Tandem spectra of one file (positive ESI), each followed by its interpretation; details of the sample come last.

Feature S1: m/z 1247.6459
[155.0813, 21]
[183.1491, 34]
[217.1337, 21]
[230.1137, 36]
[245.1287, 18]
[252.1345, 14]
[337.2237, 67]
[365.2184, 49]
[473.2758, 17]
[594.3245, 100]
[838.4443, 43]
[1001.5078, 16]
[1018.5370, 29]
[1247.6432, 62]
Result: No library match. No confident formula. Fragments with one fitting formula: 155.0813 C7H11N2O2+. It comes off at 336 s.

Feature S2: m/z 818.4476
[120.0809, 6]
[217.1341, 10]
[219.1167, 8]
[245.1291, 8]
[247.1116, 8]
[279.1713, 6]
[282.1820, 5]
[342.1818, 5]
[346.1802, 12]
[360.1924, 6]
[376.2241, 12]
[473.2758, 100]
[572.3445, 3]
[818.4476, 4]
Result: C40H64N7O9S+; most likely C40H63N7O9S as [M+H]+. No structure assigned. It comes off at 336 s.
Peak assignments: 120.0809: C8H10N+; 217.1341: C13H17N2O+; 245.1291: C14H17N2O2+; 279.1713: C15H23N2O3+; 282.1820: C14H24N3O3+; 818.4476: C40H64N7O9S+ (precursor)

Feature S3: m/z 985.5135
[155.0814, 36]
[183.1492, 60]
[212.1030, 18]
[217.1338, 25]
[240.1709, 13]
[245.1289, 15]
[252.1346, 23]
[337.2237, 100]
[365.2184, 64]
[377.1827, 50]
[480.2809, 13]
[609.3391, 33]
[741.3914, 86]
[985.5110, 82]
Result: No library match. No confident formula. Fragments with one fitting formula: 155.0814 C7H11N2O2+. It comes off at 336 s.

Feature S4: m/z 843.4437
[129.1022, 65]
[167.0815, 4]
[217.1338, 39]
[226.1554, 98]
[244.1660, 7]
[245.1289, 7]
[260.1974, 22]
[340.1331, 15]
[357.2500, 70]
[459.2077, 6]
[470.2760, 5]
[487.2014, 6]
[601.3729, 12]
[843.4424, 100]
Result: Tentative composition C41H63N8O9S+. It comes off at 337 s.
Peak assignments: 129.1022: C6H13N2O+; 217.1338: C13H17N2O+; 226.1554: C11H20N3O2+; 244.1660: C11H22N3O3+; 260.1974: C12H26N3O3+; 843.4424: C41H63N8O9S+ (precursor)

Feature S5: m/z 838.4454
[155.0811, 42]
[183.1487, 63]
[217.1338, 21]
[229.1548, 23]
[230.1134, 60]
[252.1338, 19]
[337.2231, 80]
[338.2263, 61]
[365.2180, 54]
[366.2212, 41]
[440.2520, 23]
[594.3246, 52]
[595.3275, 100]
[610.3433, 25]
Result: C41H60N9O10+; most likely C41H59N9O10 as [M+H]+. No structure assigned. Likely class: Peptidomimetics. A better scan would help confirm this. It comes off at 338 s.
Peak assignments: 155.0811: C7H11N2O2+; 183.1487: C10H19N2O+; 217.1338: C13H17N2O+; 229.1548: C11H21N2O3+; 230.1134: C9H16N3O4+; 252.1338: C12H18N3O3+; 338.2263: C10H28N9O4+; 594.3246: C27H44N7O8+
Structure candidates for C41H59N9O10 [M+H]+, most likely first: CCC(C)C(NC(=O)C1CCCN1C(=O)CNC(=O)C1CCCN1C(=O)C(Cc1ccccc1)NC(=O)C1CCCN1)C(=O)N1CCCC1C(=O)NC(CC(N)=O)C(=O)O: 42%; CC(C)CC(NC(=O)C1CCCN1C(=O)CNC(=O)C1CCCN1C(=O)C(Cc1ccccc1)NC(=O)C1CCCN1)C(=O)N1CCCC1C(=O)NC(CC(N)=O)C(=O)O (in silico): 4%; something else: 54%

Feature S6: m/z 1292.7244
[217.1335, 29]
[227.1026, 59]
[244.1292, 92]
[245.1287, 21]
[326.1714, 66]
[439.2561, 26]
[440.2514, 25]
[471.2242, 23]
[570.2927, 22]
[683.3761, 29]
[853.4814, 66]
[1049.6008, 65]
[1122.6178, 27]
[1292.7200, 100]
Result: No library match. No confident formula. It comes off at 338 s.

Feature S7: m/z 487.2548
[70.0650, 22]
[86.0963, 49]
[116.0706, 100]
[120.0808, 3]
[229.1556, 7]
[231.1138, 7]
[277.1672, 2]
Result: Tentative composition C25H35N4O6+. It comes off at 339 s.
Peak assignments: 70.0650: C4H8N+; 86.0963: C5H12N+; 116.0706: C5H10NO2+; 229.1556: C11H21N2O3+
Structure candidates for C25H34N4O6 [M+H]+, most likely first: CC(C)CC(NC(=O)C(Cc1ccccc1)NC(=O)C1CCC(=O)N1)C(=O)N1CCCC1C(=O)O (in silico): 14%; something else: 86%

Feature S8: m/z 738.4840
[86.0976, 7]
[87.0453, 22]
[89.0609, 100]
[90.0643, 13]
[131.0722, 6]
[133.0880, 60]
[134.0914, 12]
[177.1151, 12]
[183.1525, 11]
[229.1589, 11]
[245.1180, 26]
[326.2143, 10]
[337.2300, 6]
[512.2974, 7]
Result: Tentative composition C33H72NO16+. A better scan would help confirm this. It comes off at 339 s.

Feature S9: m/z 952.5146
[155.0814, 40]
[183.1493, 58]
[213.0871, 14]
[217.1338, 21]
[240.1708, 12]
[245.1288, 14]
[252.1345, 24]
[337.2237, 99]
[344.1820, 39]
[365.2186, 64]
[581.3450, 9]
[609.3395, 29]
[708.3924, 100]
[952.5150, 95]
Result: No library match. No confident formula. Fragments with one fitting formula: 155.0814 C7H11N2O2+. It comes off at 339 s.

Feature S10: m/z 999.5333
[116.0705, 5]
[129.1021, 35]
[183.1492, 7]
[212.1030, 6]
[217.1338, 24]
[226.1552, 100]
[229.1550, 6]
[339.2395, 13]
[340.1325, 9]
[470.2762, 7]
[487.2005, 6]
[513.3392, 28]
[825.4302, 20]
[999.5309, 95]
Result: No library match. No confident formula. Fragments with one fitting formula: 129.1021 C6H13N2O+, 116.0705 C5H10NO2+. It comes off at 340 s.

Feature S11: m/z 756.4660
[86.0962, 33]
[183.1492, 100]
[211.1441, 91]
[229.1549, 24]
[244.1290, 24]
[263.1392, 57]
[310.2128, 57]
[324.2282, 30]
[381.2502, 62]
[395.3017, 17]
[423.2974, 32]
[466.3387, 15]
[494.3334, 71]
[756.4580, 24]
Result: Tentative composition C39H62N7O8+. Likely class: Carboxylic acids and derivatives. It comes off at 340 s.
Peak assignments: 86.0962: C5H12N+; 183.1492: C10H19N2O+; 211.1441: C11H19N2O2+; 229.1549: C11H21N2O3+; 244.1290: C10H18N3O4+; 263.1392: C14H19N2O3+; 310.2128: C16H28N3O3+; 324.2282: C17H30N3O3+; 381.2502: C19H33N4O4+; 423.2974: C22H39N4O4+; 494.3334: C25H44N5O5+; 756.4580: C39H62N7O8+ (precursor)

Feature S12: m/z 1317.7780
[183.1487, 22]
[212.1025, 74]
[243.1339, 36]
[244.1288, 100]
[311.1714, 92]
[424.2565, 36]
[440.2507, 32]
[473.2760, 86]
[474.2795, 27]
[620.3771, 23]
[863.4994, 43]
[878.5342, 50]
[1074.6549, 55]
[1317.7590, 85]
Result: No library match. No confident formula. It comes off at 340 s.

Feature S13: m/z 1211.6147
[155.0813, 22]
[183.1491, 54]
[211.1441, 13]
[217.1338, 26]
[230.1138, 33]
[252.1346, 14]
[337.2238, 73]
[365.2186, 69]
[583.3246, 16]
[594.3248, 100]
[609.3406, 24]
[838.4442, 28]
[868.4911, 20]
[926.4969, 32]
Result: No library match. No confident formula. Fragments with one fitting formula: 155.0813 C7H11N2O2+. It comes off at 341 s.

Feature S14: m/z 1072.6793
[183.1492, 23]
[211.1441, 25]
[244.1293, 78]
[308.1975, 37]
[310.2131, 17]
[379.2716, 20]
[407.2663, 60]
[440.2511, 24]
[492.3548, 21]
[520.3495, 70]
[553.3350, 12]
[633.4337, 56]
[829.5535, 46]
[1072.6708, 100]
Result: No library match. No confident formula. It comes off at 341 s.

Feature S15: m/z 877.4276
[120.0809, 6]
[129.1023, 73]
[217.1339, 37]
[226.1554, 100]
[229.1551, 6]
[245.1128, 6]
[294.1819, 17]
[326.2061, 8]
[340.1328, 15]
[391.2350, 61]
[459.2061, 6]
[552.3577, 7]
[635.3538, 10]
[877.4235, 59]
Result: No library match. No confident formula. Fragments with one fitting formula: 129.1023 C6H13N2O+, 120.0809 C8H10N+. It comes off at 341 s.

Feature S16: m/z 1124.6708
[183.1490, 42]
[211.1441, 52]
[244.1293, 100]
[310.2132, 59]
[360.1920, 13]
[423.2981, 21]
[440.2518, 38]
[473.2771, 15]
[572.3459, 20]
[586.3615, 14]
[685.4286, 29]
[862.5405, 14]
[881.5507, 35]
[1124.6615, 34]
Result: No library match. No confident formula. It comes off at 342 s.

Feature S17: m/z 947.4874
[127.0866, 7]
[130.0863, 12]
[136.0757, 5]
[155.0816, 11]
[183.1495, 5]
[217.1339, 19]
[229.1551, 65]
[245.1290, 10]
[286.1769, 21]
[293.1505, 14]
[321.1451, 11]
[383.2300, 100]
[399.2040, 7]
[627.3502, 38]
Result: C48H67N8O12+; most likely C48H66N8O12 as [M+H]+. No structure assigned. It comes off at 342 s.
Peak assignments: 127.0866: C6H11N2O+; 130.0863: C6H12NO2+; 136.0757: C8H10NO+; 155.0816: C7H11N2O2+; 183.1495: C10H19N2O+; 217.1339: C13H17N2O+; 229.1551: C11H21N2O3+; 245.1290: C14H17N2O2+

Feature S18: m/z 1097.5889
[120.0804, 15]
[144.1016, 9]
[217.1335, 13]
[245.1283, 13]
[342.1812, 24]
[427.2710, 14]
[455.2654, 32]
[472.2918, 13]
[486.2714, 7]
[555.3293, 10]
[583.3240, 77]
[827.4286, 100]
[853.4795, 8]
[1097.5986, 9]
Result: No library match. No confident formula. Fragments with one fitting formula: 144.1016 C7H14NO2+, 120.0804 C8H10N+. It comes off at 342 s.

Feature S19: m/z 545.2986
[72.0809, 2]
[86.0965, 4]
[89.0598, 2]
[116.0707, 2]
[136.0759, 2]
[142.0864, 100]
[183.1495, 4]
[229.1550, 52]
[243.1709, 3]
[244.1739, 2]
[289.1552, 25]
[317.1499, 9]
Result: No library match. Formula candidates: C28H41N4O7+, score 0.09. Fragments with one fitting formula: 142.0864 C7H12NO2+. It comes off at 343 s.

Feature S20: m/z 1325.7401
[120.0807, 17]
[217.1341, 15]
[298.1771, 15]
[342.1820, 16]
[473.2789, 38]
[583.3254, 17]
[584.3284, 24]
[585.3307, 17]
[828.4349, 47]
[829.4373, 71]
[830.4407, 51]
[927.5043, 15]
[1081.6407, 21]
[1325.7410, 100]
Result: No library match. No confident formula. Fragments with one fitting formula: 120.0807 C8H10N+. It comes off at 343 s.

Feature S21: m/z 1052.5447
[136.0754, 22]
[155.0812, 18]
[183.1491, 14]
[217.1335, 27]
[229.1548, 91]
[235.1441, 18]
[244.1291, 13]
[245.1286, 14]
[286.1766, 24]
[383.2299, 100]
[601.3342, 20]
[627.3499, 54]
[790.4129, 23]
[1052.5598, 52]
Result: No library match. No confident formula. Fragments with one fitting formula: 155.0812 C7H11N2O2+, 136.0754 C8H10NO+. It comes off at 344 s.

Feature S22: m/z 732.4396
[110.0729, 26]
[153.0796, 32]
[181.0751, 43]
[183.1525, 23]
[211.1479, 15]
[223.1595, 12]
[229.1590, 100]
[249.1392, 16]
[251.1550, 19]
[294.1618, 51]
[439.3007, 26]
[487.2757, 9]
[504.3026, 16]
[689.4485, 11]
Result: Tentative composition C35H58N9O8+. It comes off at 344 s.
Peak assignments: 181.0751: C12H9N2+; 211.1479: C16H19+; 229.1590: C16H21O+; 249.1392: C17H17N2+; 251.1550: C17H19N2+; 294.1618: C20H22O2+•

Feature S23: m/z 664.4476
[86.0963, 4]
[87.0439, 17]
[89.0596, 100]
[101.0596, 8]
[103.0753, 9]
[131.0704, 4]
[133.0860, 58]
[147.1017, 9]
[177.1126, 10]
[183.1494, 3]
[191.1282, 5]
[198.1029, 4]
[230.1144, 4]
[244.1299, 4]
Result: Tentative composition C30H66NO14+. It comes off at 344 s.
Peak assignments: 87.0439: C4H7O2+; 89.0596: C4H9O2+; 101.0596: C5H9O2+; 103.0753: C5H11O2+; 131.0704: C6H11O3+; 133.0860: C6H13O3+; 147.1017: C7H15O3+; 177.1126: C8H17O4+; 191.1282: C9H19O4+

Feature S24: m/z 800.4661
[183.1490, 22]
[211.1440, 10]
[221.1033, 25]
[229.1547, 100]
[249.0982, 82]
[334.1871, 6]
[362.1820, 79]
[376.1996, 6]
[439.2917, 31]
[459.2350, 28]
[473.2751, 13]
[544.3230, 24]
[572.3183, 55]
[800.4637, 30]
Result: C39H62N9O9+; most likely C39H61N9O9 as [M+H]+. No structure assigned. It comes off at 345 s.
Peak assignments: 183.1490: C10H19N2O+; 211.1440: C11H19N2O2+; 221.1033: C10H13N4O2+; 229.1547: C11H21N2O3+; 249.0982: C11H13N4O3+; 376.1996: C19H22N9+; 572.3183: C28H42N7O6+; 800.4637: C39H62N9O9+ (precursor)

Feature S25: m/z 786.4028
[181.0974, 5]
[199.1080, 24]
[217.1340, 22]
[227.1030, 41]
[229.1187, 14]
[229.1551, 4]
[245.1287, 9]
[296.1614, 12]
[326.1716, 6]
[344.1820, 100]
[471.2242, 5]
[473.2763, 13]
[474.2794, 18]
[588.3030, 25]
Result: C38H56N7O11+; most likely C38H55N7O11 as [M+H]+. No structure assigned. It comes off at 345 s.
Peak assignments: 181.0974: C9H13N2O2+; 199.1080: C9H15N2O3+; 217.1340: C13H17N2O+; 229.1551: C11H21N2O3+; 245.1287: C14H17N2O2+; 588.3030: C29H42N5O8+ (loss of C9H14N2O3)

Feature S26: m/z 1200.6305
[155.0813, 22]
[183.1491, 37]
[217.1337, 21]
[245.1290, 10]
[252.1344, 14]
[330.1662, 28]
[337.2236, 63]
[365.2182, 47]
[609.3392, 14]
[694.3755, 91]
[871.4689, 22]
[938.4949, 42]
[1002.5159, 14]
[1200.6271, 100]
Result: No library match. No confident formula. Fragments with one fitting formula: 155.0813 C7H11N2O2+. It comes off at 346 s.

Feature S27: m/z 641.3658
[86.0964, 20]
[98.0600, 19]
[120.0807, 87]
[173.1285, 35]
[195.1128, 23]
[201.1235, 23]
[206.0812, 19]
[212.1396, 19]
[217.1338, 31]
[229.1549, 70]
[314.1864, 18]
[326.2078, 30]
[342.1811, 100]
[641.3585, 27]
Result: Tentative composition C33H49N6O7+. It comes off at 346 s.
Peak assignments: 86.0964: C5H12N+; 98.0600: C5H8NO+; 120.0807: C8H10N+; 173.1285: C8H17N2O2+; 195.1128: C10H15N2O2+; 201.1235: C9H17N2O3+; 206.0812: C11H12NO3+; 212.1396: C10H18N3O2+; 217.1338: C13H17N2O+; 229.1549: C11H21N2O3+; 314.1864: C18H24N3O2+; 326.2078: C16H28N3O4+; 342.1811: C19H24N3O3+; 641.3585: C33H49N6O7+ (precursor)

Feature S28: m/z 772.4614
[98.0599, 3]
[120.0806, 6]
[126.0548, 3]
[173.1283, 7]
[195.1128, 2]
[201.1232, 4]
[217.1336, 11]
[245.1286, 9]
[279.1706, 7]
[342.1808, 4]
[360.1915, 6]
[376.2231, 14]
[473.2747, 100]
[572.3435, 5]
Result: C39H62N7O9+; most likely C39H61N7O9 as [M+H]+. No structure assigned. Likely class: Polypeptides. It comes off at 346 s.
Peak assignments: 120.0806: C8H10N+; 173.1283: C8H17N2O2+; 201.1232: C9H17N2O3+; 217.1336: C13H17N2O+; 245.1286: C14H17N2O2+; 279.1706: C15H23N2O3+; 342.1808: C19H24N3O3+; 360.1915: C19H26N3O4+; 572.3435: C30H46N5O6+

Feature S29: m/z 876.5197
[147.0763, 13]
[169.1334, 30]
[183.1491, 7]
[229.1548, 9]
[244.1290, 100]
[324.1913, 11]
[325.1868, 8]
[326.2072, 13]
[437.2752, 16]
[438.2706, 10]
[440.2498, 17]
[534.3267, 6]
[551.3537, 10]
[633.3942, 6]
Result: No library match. No confident formula. Fragments with one fitting formula: 169.1334 C9H17N2O+, 147.0763 C5H11N2O3+. It comes off at 346 s.

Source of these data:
Source: Escherichia coli
Mass spectrometer: Orbitrap ID-X
Study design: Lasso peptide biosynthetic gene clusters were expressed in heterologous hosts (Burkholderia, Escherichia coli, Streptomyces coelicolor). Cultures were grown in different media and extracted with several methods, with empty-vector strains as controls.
Medium: LB
Extract: XAD resin
Method: Orbitrap ID-X LC-MS/MS
Project: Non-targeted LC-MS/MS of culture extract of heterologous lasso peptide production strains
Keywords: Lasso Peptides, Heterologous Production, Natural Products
